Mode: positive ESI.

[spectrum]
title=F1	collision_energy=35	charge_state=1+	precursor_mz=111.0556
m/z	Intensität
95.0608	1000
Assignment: Ion formula C5H7N2O+; adduct and structure open. A better scan would help confirm this. It comes off at 246 s.

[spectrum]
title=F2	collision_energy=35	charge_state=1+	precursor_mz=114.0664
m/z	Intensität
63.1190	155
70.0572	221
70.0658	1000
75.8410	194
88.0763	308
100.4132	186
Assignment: Likely formula C4H7N3O ([M+H]+, ion C4H8N3O+). Much of the strong signal is not assigned to this ion. It comes off at 240 s.

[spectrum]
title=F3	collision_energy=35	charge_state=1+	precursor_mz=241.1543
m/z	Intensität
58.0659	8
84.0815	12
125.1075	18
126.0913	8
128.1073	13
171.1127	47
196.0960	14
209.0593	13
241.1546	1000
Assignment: Best ion formula, uncertain: C12H21N2O3+. Confidence 0.78. It comes off at 234 s.
Peaks:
58.0659: C3H8N+
84.0815: C5H10N+
125.1075: C7H13N2+
126.0913: C7H12NO+
128.1073: C7H14NO+
171.1127: C8H15N2O2+ (loss of C4H6O)
241.1546: C12H21N2O3+ precursor

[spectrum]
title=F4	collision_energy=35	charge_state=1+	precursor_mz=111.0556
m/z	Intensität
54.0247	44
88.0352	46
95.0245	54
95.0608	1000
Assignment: Best ion formula, uncertain: C5H7N2O+. It comes off at 224 s.

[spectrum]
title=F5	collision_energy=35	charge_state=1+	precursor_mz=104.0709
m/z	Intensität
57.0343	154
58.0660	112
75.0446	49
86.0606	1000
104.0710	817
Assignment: Tentatively 3-aminoisobutanoic acid, CC(CN)C(=O)O or a related isomer (C4H9NO2, [M+H]+). Confidence 0.70. It comes off at 230 s.
Possible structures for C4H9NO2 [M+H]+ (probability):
3-aminoisobutanoic acid, CC(CN)C(=O)O (0.40)
none of these (0.60)
Peaks:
57.0343: C3H5O+ (loss of CH5NO)
58.0660: C3H8N+ (loss of CH2O2)
75.0446: C3H7O2+ (loss of CH3N)
86.0606: C4H8NO+ (loss of H2O)
104.0710: C4H10NO2+ precursor

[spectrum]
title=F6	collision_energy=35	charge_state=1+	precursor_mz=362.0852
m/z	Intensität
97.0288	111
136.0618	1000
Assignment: Tentatively COP(=O)(O)OCC1OC(n2cnc3c(N)ncnc32)C(O)C1O (C11H16N5O7P, [M+H]+). Likely class: Purine nucleotides. Confidence 0.69. It comes off at 237 s.
Possible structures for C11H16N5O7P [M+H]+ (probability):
COP(=O)(O)OCC1OC(n2cnc3c(N)ncnc32)C(O)C1O (0.69)
none of these (0.31)
Peaks:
97.0288: C5H5O2+
136.0618: C5H6N5+

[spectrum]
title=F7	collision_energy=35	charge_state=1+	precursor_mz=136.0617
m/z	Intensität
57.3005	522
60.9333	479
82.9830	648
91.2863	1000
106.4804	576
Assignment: Best ion formula, uncertain: C5H6N5+. A better scan would help confirm this. Much of the strong signal is not assigned to this ion. It comes off at 218 s.

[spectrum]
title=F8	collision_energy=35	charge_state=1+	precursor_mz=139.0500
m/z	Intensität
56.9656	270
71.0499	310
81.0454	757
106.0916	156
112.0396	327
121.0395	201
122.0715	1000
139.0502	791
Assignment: Best ion formula, uncertain: C6H7N2O2+. Confidence 0.85. The spectrum may be mixed. It comes off at 246 s.
Possible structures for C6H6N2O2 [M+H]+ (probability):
Nicoxamat, O=C(NO)c1cccnc1 (0.08)
2-(hydroxymethyl)pyrimidine-4-carbaldehyde, O=Cc1ccnc(CO)n1 (0.05)
O=C(CO)c1cnccn1 (in silico) (0.03)
none of these (0.84)
Peaks:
71.0499: C4H7O+ (loss of C2N2O)
81.0454: C4H5N2+ (loss of C2H2O2)
112.0396: C5H6NO2+ (loss of HCN)
121.0395: C6H5N2O+ (loss of H2O)
139.0502: C6H7N2O2+ precursor

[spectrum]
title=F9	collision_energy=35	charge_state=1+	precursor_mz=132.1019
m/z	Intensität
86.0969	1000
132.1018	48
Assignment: Likely formula C6H13NO2 ([M+H]+, ion C6H14NO2+). Likely class: Carboxylic acids and derivatives. Confidence 0.77. It comes off at 249 s.
Possible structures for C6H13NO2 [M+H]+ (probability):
Isoleucine, CCC(C)C(N)C(=O)O (0.27)
Leucine, CC(C)CC(N)C(=O)O (0.05)
none of these (0.68)
Peaks:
86.0969: C5H12N+ (loss of CH2O2)
132.1018: C6H14NO2+ precursor

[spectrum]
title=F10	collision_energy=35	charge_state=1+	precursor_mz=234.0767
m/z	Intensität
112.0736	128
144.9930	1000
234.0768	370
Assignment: Likely formula C7H17NO4S ([M+Na]+, ion C7H17NNaO4S+). Likely class: Organic sulfonic acids and derivatives. Confidence 0.87. It comes off at 234 s.
Possible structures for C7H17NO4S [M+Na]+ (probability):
C[N+](C)(CCO)CCCS(=O)(=O)[O-] (0.32)
none of these (0.68)
Peaks:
112.0736: C4H11NNaO+
144.9930: C3H6NaO3S+ (loss of C4H11NO)
234.0768: C7H17NNaO4S+ precursor

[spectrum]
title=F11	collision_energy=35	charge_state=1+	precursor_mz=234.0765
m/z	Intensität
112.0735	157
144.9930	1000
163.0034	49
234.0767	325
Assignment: Likely formula C7H17NO4S ([M+Na]+, ion C7H17NNaO4S+). Likely class: Organic sulfonic acids and derivatives. Confidence 0.88. It comes off at 262 s.
Possible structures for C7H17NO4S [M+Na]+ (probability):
C[N+](C)(CCO)CCCS(=O)(=O)[O-] (0.33)
none of these (0.67)
Peaks:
112.0735: C4H11NNaO+
144.9930: C3H6NaO3S+ (loss of C4H11NO)
163.0034: C3H8NaO4S+ (loss of C4H9N)
234.0767: C7H17NNaO4S+ precursor

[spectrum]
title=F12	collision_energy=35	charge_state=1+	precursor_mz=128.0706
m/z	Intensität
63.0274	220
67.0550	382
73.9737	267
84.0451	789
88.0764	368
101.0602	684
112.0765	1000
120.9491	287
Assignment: Best ion formula, uncertain: C6H10NO2+. Confidence 0.73. It comes off at 230 s.
Peaks:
67.0550: C5H7+ (loss of CH3NO2)
84.0451: C4H6NO+ (loss of C2H4O)
101.0602: C5H9O2+ (loss of HCN)

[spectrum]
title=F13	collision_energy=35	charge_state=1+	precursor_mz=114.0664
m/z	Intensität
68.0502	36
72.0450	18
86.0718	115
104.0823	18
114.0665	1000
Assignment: Tentatively Creatinine, CN1CC(=O)NC1=N (C4H7N3O, [M+H]+). Likely class: Carboxylic acids and derivatives. Confidence 0.59. It comes off at 240 s.
Possible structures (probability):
Creatinine, CN1CC(=O)NC1=N as [M+H]+ (0.59)
Creatine, CN(CC(=O)O)C(=N)N as [M+H-H2O]+ (0.05)
none of these (0.36)
Peaks:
72.0450: C3H6NO+ (loss of CH2N2)
86.0718: C3H8N3+ (loss of CO)
114.0665: C4H8N3O+ precursor

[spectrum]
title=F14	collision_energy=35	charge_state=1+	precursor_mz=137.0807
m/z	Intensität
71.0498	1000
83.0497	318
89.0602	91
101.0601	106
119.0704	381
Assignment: [M+H]+ of C5H12O4, probably Pentaerythritol, OCC(CO)(CO)CO. Likely class: Organooxygen compounds. Confidence 0.73. It comes off at 253 s.
Possible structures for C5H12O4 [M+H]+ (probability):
Pentaerythritol, OCC(CO)(CO)CO (0.73)
2-Methylerythritol, CC(O)(CO)C(O)CO (0.04)
none of these (0.23)
Peaks:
71.0498: C4H7O+ (loss of CH6O3)
83.0497: C5H7O+ (loss of 3 H2O)
89.0602: C4H9O2+ (loss of CH4O2)
101.0601: C5H9O2+ (loss of 2 H2O)
119.0704: C5H11O3+ (loss of H2O)

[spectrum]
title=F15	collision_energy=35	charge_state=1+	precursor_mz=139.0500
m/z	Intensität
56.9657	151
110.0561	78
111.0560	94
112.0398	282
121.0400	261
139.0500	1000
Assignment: Likely formula C6H6N2O2 ([M+H]+, ion C6H7N2O2+). Confidence 0.84. It comes off at 224 s.
Possible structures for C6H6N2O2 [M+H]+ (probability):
2-aminonicotinic acid, Nc1ncccc1C(=O)O (0.25)
5H-1,3-diazepine-6-carboxylic acid, O=C(O)C1=CN=CN=CC1 (0.05)
none of these (0.70)
Peaks:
111.0560: C5H7N2O+ (loss of CO)
112.0398: C5H6NO2+ (loss of HCN)
121.0400: C6H5N2O+ (loss of H2O)
139.0500: C6H7N2O2+ precursor

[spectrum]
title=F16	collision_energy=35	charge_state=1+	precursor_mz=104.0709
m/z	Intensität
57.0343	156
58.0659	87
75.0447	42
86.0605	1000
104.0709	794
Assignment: Tentatively 3-aminoisobutanoic acid, CC(CN)C(=O)O or a related isomer (C4H9NO2, [M+H]+). Confidence 0.70. It comes off at 252 s.
Possible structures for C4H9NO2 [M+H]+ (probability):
3-aminoisobutanoic acid, CC(CN)C(=O)O (0.40)
none of these (0.60)
Peaks:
57.0343: C3H5O+ (loss of CH5NO)
58.0659: C3H8N+ (loss of CH2O2)
75.0447: C3H7O2+ (loss of CH3N)
86.0605: C4H8NO+ (loss of H2O)
104.0709: C4H10NO2+ precursor

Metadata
Source: Mus musculus
Acquired on: Thermo Q Exactive Orbitrap
This injection: material: fetal heart; treatment: 13C-glucose infusion of dam for 3 hours; health: diabetic pregnancy (hyperglycemic); time: embryonic day 12; genotype: Akita diabetic dam
Dataset: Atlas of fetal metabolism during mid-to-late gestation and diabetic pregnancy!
